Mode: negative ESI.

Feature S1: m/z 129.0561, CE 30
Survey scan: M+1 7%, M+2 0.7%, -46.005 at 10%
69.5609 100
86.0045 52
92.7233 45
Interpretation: Ion formula probably C6H9O3-. This scan alone may not settle the call. Some main peaks are unassigned, so the spectrum may be mixed. Retention 4.2 min.

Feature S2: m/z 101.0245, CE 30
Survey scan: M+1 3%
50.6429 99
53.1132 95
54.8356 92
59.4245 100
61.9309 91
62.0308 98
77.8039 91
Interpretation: Ion formula probably C4H5O3-. This scan alone may not settle the call. Some main peaks are unassigned, so the spectrum may be mixed. Retention 4.3 min.

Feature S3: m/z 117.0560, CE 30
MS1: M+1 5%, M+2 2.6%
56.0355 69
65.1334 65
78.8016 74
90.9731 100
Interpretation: The ion is C5H9O3-. This scan alone may not settle the call. Some main peaks are unassigned, so the spectrum may be mixed. Retention 4.3 min.

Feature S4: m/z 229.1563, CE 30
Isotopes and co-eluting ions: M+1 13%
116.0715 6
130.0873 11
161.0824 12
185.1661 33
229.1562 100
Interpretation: C11H21N2O3-; most likely C11H22N2O3 as [M-H]-. No structure assigned. Likely class: Carboxylic acids and derivatives. Retention 4.4 min.
Candidates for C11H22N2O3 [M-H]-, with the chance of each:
- Valylleucine, CC(C)CC(NC(=O)C(N)C(C)C)C(=O)O (0.40)
- Leucylvaline, CC(C)CC(N)C(=O)NC(C(=O)O)C(C)C (0.09)
- 2-(5-aminopentanoylamino)-3-methylpentanoic acid, CCC(C)C(NC(=O)CCCCN)C(=O)O (in silico) (0.04)
- H-Ile-Val-OH, CCC(C)C(N)C(=O)NC(C(=O)O)C(C)C (0.03)
- something else (0.44)
Assigned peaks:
- 116.0715 C5H10NO2-
- 130.0873 C6H12NO2-
- 185.1661 C10H21N2O-
- 229.1562 precursor

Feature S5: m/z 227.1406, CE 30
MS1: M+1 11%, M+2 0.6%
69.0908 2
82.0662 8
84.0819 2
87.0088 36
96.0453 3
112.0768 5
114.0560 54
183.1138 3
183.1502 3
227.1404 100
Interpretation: Likely Leucylproline, CC(C)CC(N)C(=O)N1CCCC1C(=O)O or a close isomer (C11H20N2O3, [M-H]-). Likely class: Carboxylic acids and derivatives. Retention 4.5 min.
Candidates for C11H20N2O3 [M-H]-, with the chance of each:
- Leucylproline, CC(C)CC(N)C(=O)N1CCCC1C(=O)O (0.71)
- H-Ile-Pro-OH, CCC(C)C(N)C(=O)N1CCCC1C(=O)O (0.08)
- something else (0.21)
Assigned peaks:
- 82.0662 C5H8N-
- 84.0819 C5H10N-
- 87.0088 C3H3O3-
- 96.0453 C5H6NO-
- 112.0768 C6H10NO-
- 114.0560 C5H8NO2-
- 183.1138 C9H15N2O2-
- 183.1502 C10H19N2O-
- 227.1404 precursor

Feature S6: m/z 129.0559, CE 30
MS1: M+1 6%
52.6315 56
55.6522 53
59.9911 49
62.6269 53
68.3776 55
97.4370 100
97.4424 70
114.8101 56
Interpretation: Ion formula probably C6H9O3-. This scan alone may not settle the call. Some main peaks are unassigned, so the spectrum may be mixed. Retention 4.5 min.

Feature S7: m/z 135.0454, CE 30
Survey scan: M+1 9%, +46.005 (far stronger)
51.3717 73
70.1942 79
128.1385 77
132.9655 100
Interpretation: Ion formula probably C8H7O2-. This scan alone may not settle the call. Some main peaks are unassigned, so the spectrum may be mixed. Retention 4.6 min.

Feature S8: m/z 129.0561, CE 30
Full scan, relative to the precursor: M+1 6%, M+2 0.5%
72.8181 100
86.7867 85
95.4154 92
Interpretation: The ion is C6H9O3-. This scan alone may not settle the call. Some main peaks are unassigned, so the spectrum may be mixed. Retention 4.7 min.

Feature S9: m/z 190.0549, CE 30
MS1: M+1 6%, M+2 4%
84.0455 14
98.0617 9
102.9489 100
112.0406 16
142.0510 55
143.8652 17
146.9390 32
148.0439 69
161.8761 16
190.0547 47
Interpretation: The ion is C7H12NO3S-. Retention 4.7 min.

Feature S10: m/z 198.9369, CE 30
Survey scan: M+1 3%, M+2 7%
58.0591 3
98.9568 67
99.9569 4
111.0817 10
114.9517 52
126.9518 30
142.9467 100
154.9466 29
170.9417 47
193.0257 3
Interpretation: Reads as inorganic or metal-containing ion. Retention 4.7 min.

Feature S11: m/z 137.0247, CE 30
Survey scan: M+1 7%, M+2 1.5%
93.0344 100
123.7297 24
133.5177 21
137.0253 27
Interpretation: C7H5O3-; most likely C7H6O3 as [M-H]-. No structure assigned. This scan alone may not settle the call. Retention 4.9 min.
Candidates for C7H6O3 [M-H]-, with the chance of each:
- Salicylic acid, O=C(O)c1ccccc1O (0.32)
- 4-Hydroxybenzoic acid, O=C(O)c1ccc(O)cc1 (0.07)
- 3-hydroxybenzoic acid, O=C(O)c1cccc(O)c1 (0.04)
- something else (0.57)
Assigned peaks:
- 93.0344 C6H5O-
- 137.0253 precursor

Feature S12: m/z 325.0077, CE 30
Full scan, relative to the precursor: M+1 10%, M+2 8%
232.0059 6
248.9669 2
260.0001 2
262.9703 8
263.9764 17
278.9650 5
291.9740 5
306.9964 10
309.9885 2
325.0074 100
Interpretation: Ion formula probably C11H9N4O4S2-. Retention 5.0 min.
Assigned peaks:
- 306.9964 C11H7N4O3S2-
- 325.0074 precursor

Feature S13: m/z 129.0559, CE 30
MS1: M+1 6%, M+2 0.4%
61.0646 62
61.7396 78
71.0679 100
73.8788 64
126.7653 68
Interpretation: The ion is C6H9O3-. Some main peaks are unassigned, so the spectrum may be mixed. Retention 5.0 min.

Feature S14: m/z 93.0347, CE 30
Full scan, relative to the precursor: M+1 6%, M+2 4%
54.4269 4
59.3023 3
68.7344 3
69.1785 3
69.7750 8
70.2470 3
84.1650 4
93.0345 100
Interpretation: Ion formula probably C6H5O-. Possibly formed in the source. Retention 5.1 min.

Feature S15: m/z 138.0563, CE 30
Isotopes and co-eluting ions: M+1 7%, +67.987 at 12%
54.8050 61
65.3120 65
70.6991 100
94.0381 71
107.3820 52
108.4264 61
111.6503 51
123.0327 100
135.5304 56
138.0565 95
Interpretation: C7H8NO2-; most likely C7H9NO2 as [M-H]-. No structure assigned. Some main peaks are unassigned, so the spectrum may be mixed. Retention 5.1 min.

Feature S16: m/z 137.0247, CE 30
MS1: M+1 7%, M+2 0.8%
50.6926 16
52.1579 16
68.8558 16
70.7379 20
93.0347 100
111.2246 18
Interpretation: C7H5O3-; most likely C7H6O3 as [M-H]-. No structure assigned. This scan alone may not settle the call. Retention 5.2 min.
Candidates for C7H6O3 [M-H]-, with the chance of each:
- Salicylic acid, O=C(O)c1ccccc1O (0.32)
- 4-Hydroxybenzoic acid, O=C(O)c1ccc(O)cc1 (0.05)
- 3-hydroxybenzoic acid, O=C(O)c1cccc(O)c1 (0.04)
- something else (0.59)
Assigned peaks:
- 93.0347 C6H5O-

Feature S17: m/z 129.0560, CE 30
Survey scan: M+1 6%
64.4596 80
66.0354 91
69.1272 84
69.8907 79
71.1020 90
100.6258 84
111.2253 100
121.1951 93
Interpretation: The ion is C6H9O3-. Some main peaks are unassigned, so the spectrum may be mixed. Retention 5.2 min.

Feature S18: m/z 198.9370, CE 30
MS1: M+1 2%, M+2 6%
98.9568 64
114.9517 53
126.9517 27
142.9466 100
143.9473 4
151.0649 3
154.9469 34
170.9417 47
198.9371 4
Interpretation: Reads as inorganic or metal-containing ion. Retention 5.3 min.

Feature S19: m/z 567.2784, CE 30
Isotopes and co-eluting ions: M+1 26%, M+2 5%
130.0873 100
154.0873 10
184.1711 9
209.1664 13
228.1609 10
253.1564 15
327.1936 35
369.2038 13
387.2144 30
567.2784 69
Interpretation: Losses from the precursor: C6H12O6 to 387.2144. No formula scored well. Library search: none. Retention 5.3 min.

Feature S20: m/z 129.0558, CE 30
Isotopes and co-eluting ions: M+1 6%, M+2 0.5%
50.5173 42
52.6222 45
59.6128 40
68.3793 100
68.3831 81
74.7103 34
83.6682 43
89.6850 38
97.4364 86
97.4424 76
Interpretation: The ion is C6H9O3-. This scan alone may not settle the call. Some main peaks are unassigned, so the spectrum may be mixed. Retention 5.5 min.

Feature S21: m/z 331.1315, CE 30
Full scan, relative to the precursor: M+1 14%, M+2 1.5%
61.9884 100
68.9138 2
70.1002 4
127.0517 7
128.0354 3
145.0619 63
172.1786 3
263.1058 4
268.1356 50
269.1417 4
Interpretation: No formula scored well. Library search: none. Retention 5.6 min.

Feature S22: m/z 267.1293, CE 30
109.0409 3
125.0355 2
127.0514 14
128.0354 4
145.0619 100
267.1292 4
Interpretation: No formula scored well. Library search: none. Retention 5.6 min.

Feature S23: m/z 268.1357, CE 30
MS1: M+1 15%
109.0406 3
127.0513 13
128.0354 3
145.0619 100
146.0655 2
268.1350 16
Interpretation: No formula scored well. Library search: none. Retention 5.7 min.

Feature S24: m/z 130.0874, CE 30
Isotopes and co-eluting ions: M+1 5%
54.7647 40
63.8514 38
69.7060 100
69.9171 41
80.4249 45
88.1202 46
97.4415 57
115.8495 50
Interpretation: The ion is C6H12NO2-. Possibly formed in the source. Some main peaks are unassigned, so the spectrum may be mixed. Retention 5.7 min.

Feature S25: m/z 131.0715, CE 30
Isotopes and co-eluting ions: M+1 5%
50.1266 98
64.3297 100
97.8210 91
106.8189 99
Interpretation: The ion is C6H11O3-. This scan alone may not settle the call. Some main peaks are unassigned, so the spectrum may be mixed. Retention 5.9 min.

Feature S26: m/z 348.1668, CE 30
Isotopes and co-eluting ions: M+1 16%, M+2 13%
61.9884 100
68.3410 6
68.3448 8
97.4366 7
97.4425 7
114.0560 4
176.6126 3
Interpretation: The ion is C15H26NO8-. This scan alone may not settle the call. Retention 6.0 min.
Assigned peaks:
- 114.0560 C5H8NO2-

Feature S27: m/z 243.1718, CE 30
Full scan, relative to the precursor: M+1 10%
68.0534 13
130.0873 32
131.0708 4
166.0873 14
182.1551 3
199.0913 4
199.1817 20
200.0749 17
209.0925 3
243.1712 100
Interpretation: Tentatively Leucylleucine, CC(C)CC(N)C(=O)NC(CC(C)C)C(=O)O or a related isomer (C12H24N2O3, [M-H]-). Likely class: Carboxylic acids and derivatives. Retention 6.0 min.
Candidates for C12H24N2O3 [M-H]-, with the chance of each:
- H-Leu-Ile-OH, CCC(C)C(NC(=O)C(N)CC(C)C)C(=O)O (0.07)
- Leucylleucine, CC(C)CC(N)C(=O)NC(CC(C)C)C(=O)O (0.04)
- something else (0.89)
Assigned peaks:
- 130.0873 C6H12NO2-
- 131.0708 C6H11O3-
- 166.0873 C9H12NO2-
- 182.1551 C11H20NO-
- 199.1817 C11H23N2O-
- 243.1712 precursor

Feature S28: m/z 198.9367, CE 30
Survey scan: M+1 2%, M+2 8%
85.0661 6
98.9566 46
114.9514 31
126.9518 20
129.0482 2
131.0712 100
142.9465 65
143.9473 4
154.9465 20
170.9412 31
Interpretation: Reads as inorganic or metal-containing ion. Retention 6.0 min.

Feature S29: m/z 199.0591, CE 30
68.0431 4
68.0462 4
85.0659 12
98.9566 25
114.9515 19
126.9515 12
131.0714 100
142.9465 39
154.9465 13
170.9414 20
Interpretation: The ion is C7H12NaO5-. This ion alone may not settle the call. Some main peaks are unassigned, so the spectrum may be mixed. The spectrum may be mixed. Retention 6.1 min.

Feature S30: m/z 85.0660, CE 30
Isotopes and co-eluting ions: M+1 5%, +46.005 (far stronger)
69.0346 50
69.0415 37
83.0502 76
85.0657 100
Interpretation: C5H9O-; most likely C5H10O as [M-H]-. No structure assigned. Retention 6.1 min.

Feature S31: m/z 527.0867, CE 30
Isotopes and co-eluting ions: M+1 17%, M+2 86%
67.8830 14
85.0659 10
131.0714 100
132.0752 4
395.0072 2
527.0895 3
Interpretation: No formula scored well. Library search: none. Retention 6.1 min.

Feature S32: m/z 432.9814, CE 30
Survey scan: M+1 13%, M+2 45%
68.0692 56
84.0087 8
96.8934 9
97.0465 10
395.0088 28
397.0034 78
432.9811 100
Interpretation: Losses from the precursor: HCl to 397.0034. No formula scored well. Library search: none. Retention 6.1 min.

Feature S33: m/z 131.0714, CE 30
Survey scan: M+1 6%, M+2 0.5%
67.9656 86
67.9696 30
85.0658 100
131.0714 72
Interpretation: The ion is C6H11O3-. Retention 6.1 min.

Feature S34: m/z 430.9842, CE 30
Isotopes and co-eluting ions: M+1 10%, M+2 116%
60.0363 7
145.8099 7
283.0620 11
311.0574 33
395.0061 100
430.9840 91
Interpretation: Tentatively Sucralose, OCC1OC(OC2(CCl)OC(CCl)C(O)C2O)C(O)C(O)C1Cl or a related isomer (C12H19Cl3O8, [M+Cl]-). This ion alone may not settle the call. Retention 6.2 min.
Assigned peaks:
- 395.0061 C12H18Cl3O8-
- 430.9840 precursor

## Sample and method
Mass spectrometer: Thermo Scientific Q Exactive Plus
Accession: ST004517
